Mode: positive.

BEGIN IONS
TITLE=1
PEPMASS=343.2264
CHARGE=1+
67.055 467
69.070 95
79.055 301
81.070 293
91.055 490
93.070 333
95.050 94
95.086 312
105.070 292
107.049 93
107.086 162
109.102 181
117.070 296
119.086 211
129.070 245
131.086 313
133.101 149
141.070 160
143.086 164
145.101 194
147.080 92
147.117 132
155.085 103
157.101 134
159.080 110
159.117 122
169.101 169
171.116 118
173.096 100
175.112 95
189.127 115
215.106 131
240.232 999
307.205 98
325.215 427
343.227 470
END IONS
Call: Fragments: 131.086 C10H11+, 95.086 C7H11+, 93.070 C7H9+, 91.055 C7H7+, 79.055 C6H7+, 67.055 C5H7+. [M+H-H2O]+ of C22H32O4; best candidate, uncertain: Iloprost, CC#CCC(C)C(O)C=CC1C(O)CC2CC(=CCCCC(=O)O)CC21. It comes off at 5.4 min.
Structure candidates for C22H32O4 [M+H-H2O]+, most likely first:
- Iloprost, CC#CCC(C)C(O)C=CC1C(O)CC2CC(=CCCCC(=O)O)CC21: 0.51
- none of these: 0.49

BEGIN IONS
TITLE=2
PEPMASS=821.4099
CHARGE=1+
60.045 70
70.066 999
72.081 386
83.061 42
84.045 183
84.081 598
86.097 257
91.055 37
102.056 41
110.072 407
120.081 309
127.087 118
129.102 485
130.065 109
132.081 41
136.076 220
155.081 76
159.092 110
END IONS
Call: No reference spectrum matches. No confident formula. Fragments with one fitting formula: 120.081 C8H10N+, 110.072 C5H8N3+, 84.081 C5H10N+, 72.081 C4H10N+, 70.066 C4H8N+. Commonly read as 120.081 (phenylalanine immonium), 110.072 (histidine immonium), 84.081 (lysine or pipecolate immonium), though other structures fit. It comes off at 4.6 min.

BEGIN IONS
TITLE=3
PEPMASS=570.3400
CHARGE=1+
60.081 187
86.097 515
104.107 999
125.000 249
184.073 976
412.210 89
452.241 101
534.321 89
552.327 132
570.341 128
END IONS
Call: A weak lead: LPC 18:1;O3, C26H52NO10P, [M+H]+. It comes off at 4.2 min.

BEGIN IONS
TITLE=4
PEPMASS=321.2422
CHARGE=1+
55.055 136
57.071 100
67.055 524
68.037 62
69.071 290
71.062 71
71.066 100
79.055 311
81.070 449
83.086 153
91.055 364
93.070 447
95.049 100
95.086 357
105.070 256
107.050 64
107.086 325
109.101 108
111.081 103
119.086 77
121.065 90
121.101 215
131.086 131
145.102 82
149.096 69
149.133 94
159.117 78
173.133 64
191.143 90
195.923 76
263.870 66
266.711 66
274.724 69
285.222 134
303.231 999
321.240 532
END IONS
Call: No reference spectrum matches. No confident formula. Precursor loses 2 H2O to 285.222. Fragments with one fitting formula: 95.086 C7H11+, 93.070 C7H9+, 91.055 C7H7+, 81.070 C6H9+, 67.055 C5H7+. Commonly read as 91.055 (benzyl or tropylium), though other structures fit. It comes off at 5.4 min.

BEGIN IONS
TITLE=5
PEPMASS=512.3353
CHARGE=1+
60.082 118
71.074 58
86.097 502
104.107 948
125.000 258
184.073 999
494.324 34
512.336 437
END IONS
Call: Fragments: 184.073 C5H15NO4P+, 104.107 C5H14NO+. A weak lead: LPC 16:0;O, C24H50NO8P, [M+H]+. It comes off at 5.3 min.

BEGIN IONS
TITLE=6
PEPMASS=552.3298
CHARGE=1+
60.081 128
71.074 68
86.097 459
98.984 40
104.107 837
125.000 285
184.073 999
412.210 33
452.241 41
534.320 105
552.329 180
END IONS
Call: A weak lead: LPC 18:2;O2, C26H50NO9P, [M+H]+. It comes off at 5.0 min.

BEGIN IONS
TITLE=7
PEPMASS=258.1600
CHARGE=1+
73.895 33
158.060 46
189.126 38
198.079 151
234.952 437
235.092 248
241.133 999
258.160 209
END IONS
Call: Fragment formulas: 241.133 C15H17N2O+, 158.060 C10H8NO+. Ion formula probably C15H20N3O+. It comes off at 4.2 min.

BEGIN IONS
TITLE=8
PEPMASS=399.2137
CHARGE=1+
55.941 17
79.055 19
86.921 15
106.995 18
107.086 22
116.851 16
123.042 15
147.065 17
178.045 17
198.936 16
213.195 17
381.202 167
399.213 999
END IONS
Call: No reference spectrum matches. Candidate ion formulas, none certain: C19H31N2O7+ (45% of fragment height). Fragments with one fitting formula: 107.086 C8H11+, 79.055 C6H7+. It comes off at 5.3 min.

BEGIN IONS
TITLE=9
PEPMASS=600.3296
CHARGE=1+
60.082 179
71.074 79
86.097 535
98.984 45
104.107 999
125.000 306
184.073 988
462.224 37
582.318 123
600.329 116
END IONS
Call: Peaks explained: 582.318 C30H49NO8P+, 184.073 C5H15NO4P+, 125.000 C2H6O4P+, 104.107 C5H14NO+, 86.097 C5H12N+, 60.082 C3H10N+. C30H51NO9P+; most likely C30H50NO9P as [M+H]+. No structure assigned. It comes off at 5.3 min.

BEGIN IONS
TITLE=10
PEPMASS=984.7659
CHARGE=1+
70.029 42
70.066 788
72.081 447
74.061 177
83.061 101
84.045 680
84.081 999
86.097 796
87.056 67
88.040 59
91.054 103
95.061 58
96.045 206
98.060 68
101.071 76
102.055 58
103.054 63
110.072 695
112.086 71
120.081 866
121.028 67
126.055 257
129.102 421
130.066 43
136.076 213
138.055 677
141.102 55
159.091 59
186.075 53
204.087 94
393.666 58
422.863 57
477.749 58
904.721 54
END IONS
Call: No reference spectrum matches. No confident formula. Fragments with one fitting formula: 120.081 C8H10N+, 110.072 C5H8N3+, 86.097 C5H12N+, 84.081 C5H10N+, 70.066 C4H8N+. Commonly read as 120.081 (phenylalanine immonium), 110.072 (histidine immonium), 86.097 (leucine or isoleucine immonium), though other structures fit. It comes off at 5.4 min.

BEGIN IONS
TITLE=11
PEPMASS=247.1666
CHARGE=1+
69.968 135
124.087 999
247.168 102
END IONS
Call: Ion formula probably C14H24NaO2+. This ion alone may not settle the call. It comes off at 5.1 min.

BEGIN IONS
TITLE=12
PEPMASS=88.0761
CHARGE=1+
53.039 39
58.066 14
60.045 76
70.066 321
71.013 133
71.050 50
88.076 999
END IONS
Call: Peaks explained: 71.050 C4H7O+, 70.066 C4H8N+, 60.045 C2H6NO+. C4H10NO+; most likely C4H9NO as [M+H]+. No structure assigned. It comes off at 4.2 min.
Structure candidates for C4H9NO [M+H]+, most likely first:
- N-ethylacetamide, CCNC(C)=O: 0.43
- 3-methylazetidin-2-ol, CC1CNC1O: 0.06
- 1-methylazetidin-2-ol, CN1CCC1O: 0.06
- 2-methylazetidin-2-ol, CC1(O)CCN1: 0.04
- none of these: 0.41

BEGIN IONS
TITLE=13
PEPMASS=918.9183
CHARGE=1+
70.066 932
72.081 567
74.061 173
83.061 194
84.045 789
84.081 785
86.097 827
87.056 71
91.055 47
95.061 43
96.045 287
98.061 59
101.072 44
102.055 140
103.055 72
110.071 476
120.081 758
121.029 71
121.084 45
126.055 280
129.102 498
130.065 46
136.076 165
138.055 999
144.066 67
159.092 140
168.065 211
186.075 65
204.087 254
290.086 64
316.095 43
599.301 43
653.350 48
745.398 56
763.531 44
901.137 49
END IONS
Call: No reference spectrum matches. No confident formula. Fragments with one fitting formula: 120.081 C8H10N+, 86.097 C5H12N+, 84.081 C5H10N+, 84.045 C4H6NO+, 70.066 C4H8N+. Commonly read as 120.081 (phenylalanine immonium), 86.097 (leucine or isoleucine immonium), 84.081 (lysine or pipecolate immonium), though other structures fit. It comes off at 5.2 min.

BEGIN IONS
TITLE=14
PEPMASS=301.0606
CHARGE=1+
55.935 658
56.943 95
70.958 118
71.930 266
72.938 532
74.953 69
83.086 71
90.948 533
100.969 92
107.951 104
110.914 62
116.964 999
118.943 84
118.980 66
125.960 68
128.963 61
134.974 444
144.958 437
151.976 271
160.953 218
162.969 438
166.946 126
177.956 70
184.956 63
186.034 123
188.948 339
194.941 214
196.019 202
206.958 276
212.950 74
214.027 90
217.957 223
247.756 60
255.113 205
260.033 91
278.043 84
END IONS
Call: Reads as inorganic or metal-containing ion. It comes off at 4.0 min.

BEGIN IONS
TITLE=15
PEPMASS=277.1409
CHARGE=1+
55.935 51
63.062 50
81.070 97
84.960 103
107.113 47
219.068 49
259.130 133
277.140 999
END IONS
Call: Fragment formulas: 259.130 C14H20NaO3+, 81.070 C6H9+. Ion formula probably C14H22NaO4+. It comes off at 5.3 min.

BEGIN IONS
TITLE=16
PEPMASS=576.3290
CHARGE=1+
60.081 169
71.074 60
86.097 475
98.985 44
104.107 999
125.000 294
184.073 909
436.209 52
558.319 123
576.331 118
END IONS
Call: Assigned ions: 184.073 C5H15NO4P+, 104.107 C5H14NO+, 86.097 C5H12N+. C28H51NO9P+; most likely C28H50NO9P as [M+H]+. No structure assigned. It comes off at 5.3 min.

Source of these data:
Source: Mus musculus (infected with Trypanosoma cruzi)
Instrument: Q Exactive
Run details: treatment: carnitine; health: acute Chagas disease; latitude and longitude as deposited: 35.19 N, 97.44 W; extract: methanol (100%); material: blood plasma; method: polar C18, positive mode, Q Exactive
Project: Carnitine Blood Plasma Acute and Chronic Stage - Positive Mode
